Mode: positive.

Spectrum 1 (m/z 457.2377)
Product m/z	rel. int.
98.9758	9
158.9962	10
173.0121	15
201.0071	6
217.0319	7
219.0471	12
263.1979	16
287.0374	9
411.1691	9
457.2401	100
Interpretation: No confident match or formula. tR 213 s.

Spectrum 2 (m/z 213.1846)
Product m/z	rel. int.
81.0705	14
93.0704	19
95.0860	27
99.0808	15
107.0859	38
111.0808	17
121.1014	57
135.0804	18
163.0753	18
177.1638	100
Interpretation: Likely formula C13H24O2 ([M+H]+, ion C13H25O2+). Confidence 0.83. tR 219 s.
Peak assignments: 81.0705 C6H9+ | 93.0704 C7H9+ | 95.0860 C7H11+ | 99.0808 C6H11O+ | 107.0859 C8H11+ | 111.0808 C7H11O+ | 177.1638 C13H21+ (loss of 2 H2O)

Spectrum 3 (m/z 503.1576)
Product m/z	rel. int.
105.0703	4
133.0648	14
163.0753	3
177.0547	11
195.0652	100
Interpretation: Ranked ion formulas (unconfirmed): C22H31O11S+ 0.88. Assuming C22H31O11S+: assigned ions: 195.0652 C10H11O4+, 177.0547 C10H9O3+, 133.0648 C9H9O+, 105.0703 C8H9+. tR 220 s.

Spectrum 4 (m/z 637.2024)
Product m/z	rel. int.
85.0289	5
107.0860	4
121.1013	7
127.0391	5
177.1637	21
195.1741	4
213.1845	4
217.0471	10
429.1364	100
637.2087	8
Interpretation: By mass alone: 127.0391 C6H7O3+, 121.1013 C9H13+. tR 222 s.

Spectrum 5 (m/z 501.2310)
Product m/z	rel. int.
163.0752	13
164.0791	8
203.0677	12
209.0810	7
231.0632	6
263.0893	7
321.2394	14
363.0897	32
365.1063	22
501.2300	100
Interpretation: Likely formula C22H38O11 ([M+Na]+, ion C22H38NaO11+). This scan alone may not settle the call. Confidence 0.91. tR 229 s.
Peak assignments: 163.0752 C10H11O2+ | 203.0677 C10H12NaO3+ | 209.0810 C11H13O4+ | 263.0893 C12H16NaO5+ | 321.2394 C18H34NaO3+ | 363.0897 C12H20NaO11+ | 365.1063 C12H22NaO11+ | 501.2300 C22H38NaO11+ (precursor)
Chance of each structure for C22H38O11 [M+Na]+: Jasminoside N, CC(C)=CCCC(C)=CCOC1OC(COC2OC(CO)C(O)C(O)C2O)C(O)C(O)C1O 0.08 | CC(C)=CCCC(C)=CCOC1OC(CO)C(OC2OC(CO)C(O)C(O)C2O)C(O)C1O 0.05 | none of these 0.87

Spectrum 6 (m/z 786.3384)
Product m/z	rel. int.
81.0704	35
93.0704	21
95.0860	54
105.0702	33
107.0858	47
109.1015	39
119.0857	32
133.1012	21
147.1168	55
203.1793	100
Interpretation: By mass alone: 147.1168 C11H15+, 133.1012 C10H13+, 119.0857 C9H11+, 109.1015 C8H13+, 107.0858 C8H11+, 105.0702 C8H9+, 95.0860 C7H11+, 93.0704 C7H9+, 81.0704 C6H9+. tR 230 s.

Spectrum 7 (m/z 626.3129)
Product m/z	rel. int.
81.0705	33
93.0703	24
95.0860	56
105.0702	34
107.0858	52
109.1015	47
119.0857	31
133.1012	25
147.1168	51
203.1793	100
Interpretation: By mass alone: 147.1168 C11H15+, 133.1012 C10H13+, 119.0857 C9H11+, 109.1015 C8H13+, 107.0858 C8H11+, 105.0702 C8H9+, 95.0860 C7H11+, 93.0703 C7H9+. Ranked ion formulas (unconfirmed): C26H48N3O14+ 0.13. tR 230 s.

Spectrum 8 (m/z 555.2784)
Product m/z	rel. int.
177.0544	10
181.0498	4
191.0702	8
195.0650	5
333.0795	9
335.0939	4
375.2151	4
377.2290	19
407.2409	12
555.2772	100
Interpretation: Losses from the precursor: C6H12O6 to 375.2151. tR 235 s.

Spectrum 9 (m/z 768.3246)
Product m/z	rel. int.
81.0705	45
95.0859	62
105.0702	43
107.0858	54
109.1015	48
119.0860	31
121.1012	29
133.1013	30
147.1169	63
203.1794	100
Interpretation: By mass alone: 147.1169 C11H15+, 133.1013 C10H13+, 121.1012 C9H13+, 119.0860 C9H11+, 109.1015 C8H13+, 107.0858 C8H11+, 105.0702 C8H9+, 95.0859 C7H11+. tR 235 s.

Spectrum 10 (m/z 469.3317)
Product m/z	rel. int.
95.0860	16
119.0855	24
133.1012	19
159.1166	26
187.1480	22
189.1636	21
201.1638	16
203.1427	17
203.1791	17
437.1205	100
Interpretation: Composition C30H45O4+; not identified further. Class: Prenol lipids. Confidence 1.00. tR 237 s.
Peak assignments: 95.0860 C7H11+ | 119.0855 C9H11+ | 133.1012 C10H13+ | 159.1166 C12H15+ | 187.1480 C14H19+ | 189.1636 C14H21+ | 201.1638 C15H21+ | 203.1427 C14H19O+ | 203.1791 C15H23+

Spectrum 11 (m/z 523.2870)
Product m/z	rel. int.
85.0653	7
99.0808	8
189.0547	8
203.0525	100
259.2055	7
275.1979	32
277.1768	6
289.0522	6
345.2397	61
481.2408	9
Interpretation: Tentative composition C26H44NaO9+. Confidence 0.79. tR 239 s.
Peak assignments: 85.0653 C5H9O+ | 99.0808 C6H11O+ | 189.0547 C11H9O3+ | 203.0525 C6H12NaO6+ | 259.2055 C18H27O+ | 275.1979 C16H28NaO2+ | 277.1768 C15H26NaO3+ | 345.2397 C20H34NaO3+ | 481.2408 C23H38NaO9+ (loss of C3H6)

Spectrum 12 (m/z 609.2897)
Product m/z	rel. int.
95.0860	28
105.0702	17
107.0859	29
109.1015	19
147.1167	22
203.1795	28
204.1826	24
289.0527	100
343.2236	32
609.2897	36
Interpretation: By mass alone: 147.1167 C11H15+, 109.1015 C8H13+, 107.0859 C8H11+, 105.0702 C8H9+, 95.0860 C7H11+. tR 240 s.

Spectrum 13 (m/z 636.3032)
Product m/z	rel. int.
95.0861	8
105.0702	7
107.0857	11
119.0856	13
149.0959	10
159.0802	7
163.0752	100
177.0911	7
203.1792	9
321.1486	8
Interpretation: By mass alone: 159.0802 C11H11O+, 149.0959 C10H13O+, 119.0856 C9H11+, 107.0857 C8H11+, 105.0702 C8H9+, 95.0861 C7H11+. tR 252 s.

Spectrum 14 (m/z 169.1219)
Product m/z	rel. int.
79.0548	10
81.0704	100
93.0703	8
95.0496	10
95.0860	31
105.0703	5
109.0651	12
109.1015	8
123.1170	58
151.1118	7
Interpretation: Likely formula C10H16O2 ([M+H]+, ion C10H17O2+). Confidence 0.79. tR 256 s.
Peak assignments: 79.0548 C6H7+ (loss of C4H10O2) | 81.0704 C6H9+ (loss of C4H8O2) | 93.0703 C7H9+ (loss of C3H8O2) | 95.0496 C6H7O+ (loss of C4H10O) | 95.0860 C7H11+ (loss of C3H6O2) | 105.0703 C8H9+ (loss of C2H8O2) | 109.0651 C7H9O+ (loss of C3H8O) | 109.1015 C8H13+ (loss of C2H4O2) | 123.1170 C9H15+ (loss of CH2O2) | 151.1118 C10H15O+ (loss of H2O)
Chance of each structure for C10H16O2 [M+H]+: Chrysanthemic acid, CC(C)=CC1C(C(=O)O)C1(C)C 0.07 | CC1COC(=O)C2C(C)CCC12 0.07 | none of these 0.86

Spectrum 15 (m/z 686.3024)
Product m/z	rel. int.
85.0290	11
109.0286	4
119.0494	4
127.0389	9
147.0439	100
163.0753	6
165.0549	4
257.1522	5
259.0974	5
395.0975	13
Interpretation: By mass alone: 127.0389 C6H7O3+. Ranked ion formulas (unconfirmed): C32H48NO15+ 0.28. tR 273 s.

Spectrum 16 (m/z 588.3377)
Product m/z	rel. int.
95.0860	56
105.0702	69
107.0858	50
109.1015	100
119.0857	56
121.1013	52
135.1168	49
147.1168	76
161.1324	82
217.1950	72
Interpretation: Tentatively C=C1C(OC2OC(CO)C(O)C(O)C2O)CC2C(C)(C)C(O)CCC2(C)C1CCC(C)=CCOC(=O)CC(=O)O or a related isomer (C29H46O11, [M+NH4]+). Confidence 0.55. tR 275 s.
Peak assignments: 95.0860 C7H11+ | 105.0702 C8H9+ | 107.0858 C8H11+ | 109.1015 C8H13+ | 119.0857 C9H11+ | 121.1013 C9H13+ | 135.1168 C10H15+ | 147.1168 C11H15+ | 161.1324 C12H17+ | 217.1950 C16H25+
Chance of each structure for C29H46O11 [M+NH4]+: C=C1C(OC2OC(CO)C(O)C(O)C2O)CC2C(C)(C)C(O)CCC2(C)C1CCC(C)=CCOC(=O)CC(=O)O 0.11 | none of these 0.89

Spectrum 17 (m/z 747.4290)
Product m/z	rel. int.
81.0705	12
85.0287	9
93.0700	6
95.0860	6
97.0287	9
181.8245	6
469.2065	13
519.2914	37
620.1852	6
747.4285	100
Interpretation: Tentative composition C39H64NaO12+. This scan alone may not settle the call. tR 401 s.

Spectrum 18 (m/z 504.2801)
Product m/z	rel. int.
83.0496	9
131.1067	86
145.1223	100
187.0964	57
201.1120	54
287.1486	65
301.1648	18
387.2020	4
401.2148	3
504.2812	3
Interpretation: Ranked ion formulas (unconfirmed): C24H42NO10+ 0.90. If right, neutral C24H38O10, [M+NH4]+. Assuming C24H42NO10+: assigned ions: 301.1648 C15H25O6+, 287.1486 C14H23O6+, 201.1120 C10H17O4+, 187.0964 C9H15O4+, 145.1223 C8H17O2+, 131.1067 C7H15O2+, 83.0496 C5H7O+. tR 516 s.

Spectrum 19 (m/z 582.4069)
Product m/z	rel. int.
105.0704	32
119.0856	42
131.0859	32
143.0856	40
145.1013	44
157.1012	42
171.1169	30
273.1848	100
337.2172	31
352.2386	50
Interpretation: By mass alone: 171.1169 C13H15+, 157.1012 C12H13+, 145.1013 C11H13+, 143.0856 C11H11+, 131.0859 C10H11+, 119.0856 C9H11+, 105.0704 C8H9+. tR 615 s.

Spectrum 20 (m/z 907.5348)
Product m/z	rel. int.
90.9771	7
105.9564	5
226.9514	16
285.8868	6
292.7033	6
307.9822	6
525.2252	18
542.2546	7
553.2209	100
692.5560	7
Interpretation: Tentative composition C55H72N4NaO6+. Confidence 0.63. tR 699 s.
Peak assignments: 542.2546 C33H36NO6+ | 553.2209 C33H30N4NaO3+
Chance of each structure for C55H72N4O6 [M+Na]+: Pheophytin-b, C=Cc1c(C)c2cc3nc(c4c5[nH]c(cc6nc(cc1[nH]2)C(C=O)=C6CC)c(C)c5C(=O)C4C(=O)OC)C(CCC(=O)OCC=C(C)CCCC(C)CCCC(C)CCCC(C)C)C3C 0.30 | none of these 0.70

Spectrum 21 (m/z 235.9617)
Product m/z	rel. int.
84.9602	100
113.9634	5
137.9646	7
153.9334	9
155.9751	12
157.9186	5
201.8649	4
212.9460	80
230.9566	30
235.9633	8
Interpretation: Likely inorganic or metal-containing ion. Confidence 0.80. tR 850 s.

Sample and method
Sample origin: Stachytarpheta cayennensis
Acquired on: Q Exactive
Material: plant
Latitude and longitude as deposited: 21.64 N, 158.06 W
Method: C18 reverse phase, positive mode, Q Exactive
Extract: methanol-water (4:1)
Dataset: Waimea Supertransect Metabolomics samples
